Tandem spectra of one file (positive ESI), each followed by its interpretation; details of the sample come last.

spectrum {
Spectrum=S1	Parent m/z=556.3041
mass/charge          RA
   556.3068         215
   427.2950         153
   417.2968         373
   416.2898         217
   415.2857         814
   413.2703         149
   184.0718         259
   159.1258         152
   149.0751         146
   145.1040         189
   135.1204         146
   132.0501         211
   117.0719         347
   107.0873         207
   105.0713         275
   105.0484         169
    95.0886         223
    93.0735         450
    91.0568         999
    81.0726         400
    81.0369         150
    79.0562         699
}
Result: Ion formula C28H47NO8P+; adduct and structure open. This scan alone may not settle the call. Much of the strong signal is not assigned to this ion. Elutes at 3.2 min.

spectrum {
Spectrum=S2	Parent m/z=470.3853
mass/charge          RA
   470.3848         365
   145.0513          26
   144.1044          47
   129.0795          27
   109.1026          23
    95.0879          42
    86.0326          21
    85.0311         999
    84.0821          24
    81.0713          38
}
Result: Ion formula C27H52NO5+; adduct and structure open. This ion alone may not settle the call. Much of the strong signal is not assigned to this ion. Elutes at 3.2 min.

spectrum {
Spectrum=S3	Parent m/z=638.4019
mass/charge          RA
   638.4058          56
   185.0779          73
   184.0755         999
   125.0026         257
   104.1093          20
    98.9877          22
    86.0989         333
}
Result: Tentatively the lipid PC 23:1;O2 (C31H60NO10P, [M+H]+). (p = 0.63). Elutes at 3.3 min.

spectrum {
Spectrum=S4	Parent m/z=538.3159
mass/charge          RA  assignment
   465.2457          81
   399.2990          73
   398.2978         185
   397.2979         999 C23H41O5+
   364.2654         160
   331.1951          73
   313.2773         147 C22H35N+•
   282.2863         121
   266.2874         144
   242.2900         101
   239.2404         115
   184.0762         777
   127.0381         118   C6H7O3+
   125.0024         323
   104.1097          87
    98.9892         106
    95.0873         224
    86.0985         277
    86.0348          87
    85.0310         428
    82.0683          72
    81.0709          82     C6H9+
}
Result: Best ion formula, uncertain: C25H49NO9P+. This scan alone may not settle the call. (p = 0.73). Elutes at 3.1 min.

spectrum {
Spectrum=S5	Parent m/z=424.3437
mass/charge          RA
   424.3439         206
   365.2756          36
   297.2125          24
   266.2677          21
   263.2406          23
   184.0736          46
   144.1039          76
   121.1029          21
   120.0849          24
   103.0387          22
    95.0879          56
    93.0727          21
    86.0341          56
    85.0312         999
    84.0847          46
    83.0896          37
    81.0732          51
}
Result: Best ion formula, uncertain: C25H46NO4+. This scan alone may not settle the call. Much of the strong signal is not assigned to this ion. Elutes at 3.2 min.

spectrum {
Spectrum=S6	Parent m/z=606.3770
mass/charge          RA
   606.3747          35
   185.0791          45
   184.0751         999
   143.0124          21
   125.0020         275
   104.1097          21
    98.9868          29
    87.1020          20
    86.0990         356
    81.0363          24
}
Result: Tentatively the lipid PC 22:2;O (C30H56NO9P, [M+H]+). (p = 0.56). Elutes at 3.2 min.

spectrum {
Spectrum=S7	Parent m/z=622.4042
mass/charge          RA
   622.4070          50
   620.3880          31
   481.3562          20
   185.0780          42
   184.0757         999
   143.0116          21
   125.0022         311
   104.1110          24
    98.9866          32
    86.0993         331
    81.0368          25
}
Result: Likely the lipid PC 23:1;O (C31H60NO9P, [M+H]+). (p = 0.70). Elutes at 3.3 min.

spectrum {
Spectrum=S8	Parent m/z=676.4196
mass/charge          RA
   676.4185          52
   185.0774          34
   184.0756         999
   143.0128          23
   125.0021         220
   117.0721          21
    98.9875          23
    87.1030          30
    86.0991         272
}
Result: Tentatively the lipid PC 26:3;O2 (C34H62NO10P, [M+H]+). (p = 0.66). Elutes at 3.3 min.

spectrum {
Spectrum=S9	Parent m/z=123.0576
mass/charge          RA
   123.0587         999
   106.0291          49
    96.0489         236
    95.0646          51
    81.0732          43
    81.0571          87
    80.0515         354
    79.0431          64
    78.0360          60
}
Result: Neutral losses: HNCO to 80.0515, CH3NO to 78.0360. Elutes at 3.2 min.

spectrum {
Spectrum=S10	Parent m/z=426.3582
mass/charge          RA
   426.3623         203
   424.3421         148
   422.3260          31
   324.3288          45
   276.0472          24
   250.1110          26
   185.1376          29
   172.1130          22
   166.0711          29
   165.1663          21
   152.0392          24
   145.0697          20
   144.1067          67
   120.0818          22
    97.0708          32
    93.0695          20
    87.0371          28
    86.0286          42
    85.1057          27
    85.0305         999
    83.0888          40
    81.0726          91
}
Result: Ion formula C25H48NO4+; adduct and structure open. Much of the strong signal is not assigned to this ion. Elutes at 3.3 min.

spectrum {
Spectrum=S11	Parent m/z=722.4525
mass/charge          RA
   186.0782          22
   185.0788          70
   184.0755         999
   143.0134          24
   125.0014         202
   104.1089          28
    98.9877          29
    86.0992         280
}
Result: Tentatively the lipid PC 28:3;O3 (C36H66NO11P, [M+H]+). The selected precursor is its M+2 isotope peak. (p = 0.68). Elutes at 3.3 min.

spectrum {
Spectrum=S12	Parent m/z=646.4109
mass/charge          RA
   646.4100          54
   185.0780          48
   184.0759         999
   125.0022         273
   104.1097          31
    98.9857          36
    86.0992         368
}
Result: Best ion formula, uncertain: C33H61NO9P+. Elutes at 3.3 min.

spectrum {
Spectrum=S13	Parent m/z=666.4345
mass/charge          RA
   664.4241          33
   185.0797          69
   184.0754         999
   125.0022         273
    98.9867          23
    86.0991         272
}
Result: Tentatively the lipid PC 25:1;O2 (C33H64NO10P, [M+H]+). (p = 0.69). Elutes at 3.3 min.

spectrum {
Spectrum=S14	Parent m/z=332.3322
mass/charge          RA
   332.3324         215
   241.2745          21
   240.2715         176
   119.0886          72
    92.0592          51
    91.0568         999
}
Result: Ion formula C23H42N+; adduct and structure open. This scan alone may not settle the call. Much of the strong signal is not assigned to this ion. Elutes at 3.2 min.

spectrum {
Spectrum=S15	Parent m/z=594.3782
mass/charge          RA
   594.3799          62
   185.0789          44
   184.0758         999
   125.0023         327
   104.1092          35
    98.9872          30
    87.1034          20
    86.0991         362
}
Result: Likely the lipid PC 21:1;O (C29H57NO9P, [M]+). (p = 0.84). Elutes at 3.2 min.

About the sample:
Organism: Mus musculus
Instrument: maXis
Sample: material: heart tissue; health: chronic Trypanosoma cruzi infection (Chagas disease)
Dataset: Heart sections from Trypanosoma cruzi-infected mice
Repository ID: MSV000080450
